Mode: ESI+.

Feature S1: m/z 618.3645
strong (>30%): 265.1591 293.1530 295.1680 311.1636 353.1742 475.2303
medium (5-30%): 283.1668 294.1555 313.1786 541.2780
Formula candidates: C34H52NO9+ (score 0.14, explains 100%). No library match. Retention 347 s.

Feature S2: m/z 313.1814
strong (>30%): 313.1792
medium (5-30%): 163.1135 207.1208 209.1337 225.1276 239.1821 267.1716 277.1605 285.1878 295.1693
Best ion formula, uncertain: C20H25O3+. Retention 356 s.

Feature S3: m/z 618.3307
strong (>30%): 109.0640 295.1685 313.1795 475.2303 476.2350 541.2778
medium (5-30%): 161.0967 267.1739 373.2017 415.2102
Best ion formula, uncertain: C33H48NO10+. A better scan would help confirm this. Estimated probability 0.67. Retention 361 s.
Annotated peaks: m/z 541.2778 C31H41O8+ | m/z 475.2303 C26H35O8+ | m/z 415.2102 C24H31O6+ | m/z 313.1795 C20H25O3+ | m/z 267.1739 C19H23O+ | m/z 161.0967 C11H13O+ | m/z 109.0640 C7H9O+

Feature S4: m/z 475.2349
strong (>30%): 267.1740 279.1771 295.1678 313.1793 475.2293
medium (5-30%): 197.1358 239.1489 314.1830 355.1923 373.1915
Best ion formula, uncertain: C26H35O8+. Possibly formed in the source. Estimated probability 0.61. Retention 366 s.
Annotated peaks: m/z 475.2293 C26H35O8+ precursor | m/z 355.1923 C22H27O4+ | m/z 313.1793 C20H25O3+ | m/z 279.1771 C13H27O6+ | m/z 267.1740 C19H23O+ | m/z 239.1489 C10H23O6+

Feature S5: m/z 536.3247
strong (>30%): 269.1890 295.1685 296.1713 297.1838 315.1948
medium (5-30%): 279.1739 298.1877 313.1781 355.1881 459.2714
C29H46NO8+; most likely C29H42O8 as [M+NH4]+. No structure assigned. A better scan would help confirm this. Estimated probability 0.89. Retention 366 s.
Annotated peaks: m/z 459.2714 C27H39O6+ | m/z 315.1948 C20H27O3+ | m/z 313.1781 C20H25O3+ | m/z 297.1838 C20H25O2+ | m/z 279.1739 C20H23O+ | m/z 269.1890 C19H25O+

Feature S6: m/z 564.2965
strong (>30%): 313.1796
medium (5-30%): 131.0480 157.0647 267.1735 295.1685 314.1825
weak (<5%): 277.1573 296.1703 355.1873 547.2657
Best ion formula, uncertain: C33H42NO7+. Estimated probability 0.61. Retention 367 s.
Annotated peaks: m/z 547.2657 C33H39O7+ | m/z 313.1796 C20H25O3+ | m/z 267.1735 C19H23O+ | m/z 157.0647 C11H9O+ | m/z 131.0480 C9H7O+

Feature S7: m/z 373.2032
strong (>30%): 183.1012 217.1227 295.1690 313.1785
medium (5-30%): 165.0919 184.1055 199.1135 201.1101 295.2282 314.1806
Best ion formula, uncertain: C20H30NaO5+. Estimated probability 0.76. Retention 379 s.
Annotated peaks: m/z 217.1227 C14H17O2+ | m/z 199.1135 C14H15O+ | m/z 183.1012 C10H15O3+ | m/z 165.0919 C10H13O2+

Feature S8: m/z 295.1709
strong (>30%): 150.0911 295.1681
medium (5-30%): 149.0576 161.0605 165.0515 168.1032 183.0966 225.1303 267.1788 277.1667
Best ion formula, uncertain: C20H23O2+. A better scan would help confirm this. Retention 386 s.

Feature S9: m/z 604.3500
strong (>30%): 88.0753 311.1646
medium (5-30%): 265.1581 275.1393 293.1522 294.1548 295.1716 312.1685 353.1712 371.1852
By mass alone: 88.0753 C4H10NO+. Formula candidates: C33H50NO9+ (score 0.14, explains 93%). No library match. Retention 387 s.

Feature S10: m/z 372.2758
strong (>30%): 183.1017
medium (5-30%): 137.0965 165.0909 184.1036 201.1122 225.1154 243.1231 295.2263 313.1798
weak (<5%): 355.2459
Formula candidates: C20H38NO5+ (score 0.75, explains 78%). If C20H38NO5+: peaks explained: 355.2459 C20H35O5+, 295.2263 C18H31O3+, 243.1231 C12H19O5+, 201.1122 C10H17O4+, 183.1017 C10H15O3+, 165.0909 C10H13O2+, 137.0965 C9H13O+. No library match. Retention 388 s.

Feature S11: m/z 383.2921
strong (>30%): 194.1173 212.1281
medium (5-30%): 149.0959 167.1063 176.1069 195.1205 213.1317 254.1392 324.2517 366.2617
Best ion formula, uncertain: C21H39N2O4+. Estimated probability 0.78. Retention 394 s.
Annotated peaks: m/z 366.2617 C21H36NO4+ | m/z 324.2517 C19H34NO3+ | m/z 254.1392 C13H20NO4+ | m/z 212.1281 C11H18NO3+ | m/z 194.1173 C11H16NO2+ | m/z 176.1069 C11H14NO+ | m/z 167.1063 C10H15O2+ | m/z 149.0959 C10H13O+

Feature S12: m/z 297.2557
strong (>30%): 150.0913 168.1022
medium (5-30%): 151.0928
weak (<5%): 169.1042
C17H33N2O2+; most likely C17H29NO2 as [M+NH4]+. No structure assigned. Estimated probability 0.76. Retention 397 s.
Annotated peaks: m/z 168.1022 C9H14NO2+ | m/z 150.0913 C9H12NO+

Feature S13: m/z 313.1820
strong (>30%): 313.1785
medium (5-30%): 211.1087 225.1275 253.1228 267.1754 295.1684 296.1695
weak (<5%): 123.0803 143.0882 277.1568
Ion formula C20H25O3+; adduct and structure open. A better scan would help confirm this. Estimated probability 0.97. Retention 399 s.
Annotated peaks: m/z 313.1785 C20H25O3+ precursor | m/z 277.1568 C20H21O+ | m/z 267.1754 C19H23O+ | m/z 253.1228 C17H17O2+ | m/z 225.1275 C16H17O+ | m/z 123.0803 C8H11O+

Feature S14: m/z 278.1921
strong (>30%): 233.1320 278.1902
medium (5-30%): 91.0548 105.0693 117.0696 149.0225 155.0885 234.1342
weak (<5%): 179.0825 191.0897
Best ion formula, uncertain: C20H24N+. A better scan would help confirm this. Estimated probability 0.84. Retention 405 s.
Annotated peaks: m/z 278.1902 C20H24N+ precursor | m/z 233.1320 C18H17+ | m/z 117.0696 C9H9+ | m/z 105.0693 C8H9+ | m/z 91.0548 C7H7+

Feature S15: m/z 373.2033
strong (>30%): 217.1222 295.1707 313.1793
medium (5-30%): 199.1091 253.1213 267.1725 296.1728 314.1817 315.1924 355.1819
Best ion formula, uncertain: C22H29O5+. Estimated probability 0.80. Retention 414 s.
Annotated peaks: m/z 315.1924 C20H27O3+ | m/z 313.1793 C20H25O3+ | m/z 267.1725 C19H23O+ | m/z 253.1213 C17H17O2+ | m/z 217.1222 C14H17O2+ | m/z 199.1091 C14H15O+

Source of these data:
Species: Euphorbia abdelkuri
Instrument: Maxis II q-TOF
Preparation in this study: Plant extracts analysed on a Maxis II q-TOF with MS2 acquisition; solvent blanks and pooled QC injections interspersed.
Title: Various plant parts
